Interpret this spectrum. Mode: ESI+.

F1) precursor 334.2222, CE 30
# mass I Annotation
97.065 999 C6H9O+
99.043 424 C5H7O2+
101.060 505 C5H9O2+
109.064 448 C7H9O+
131.070 398 C6H11O3+
248.098 338
Result: Ion formula probably C16H32NO6+. Confidence 0.85. The spectrum may be mixed. Retention time: 8.8 min.

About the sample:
Sample origin: Caenorhabditis elegans
Mass spectrometer: Thermo Orbitrap ID-X Tribrid
Material: whole worms (day 1 adults)
Time: day 1 adult
Medium: NGM plates with OP50, 51 mM NaCl
Method: positive mode lipidomics, C18
Genotype: osm-8(dr170) mutant
Run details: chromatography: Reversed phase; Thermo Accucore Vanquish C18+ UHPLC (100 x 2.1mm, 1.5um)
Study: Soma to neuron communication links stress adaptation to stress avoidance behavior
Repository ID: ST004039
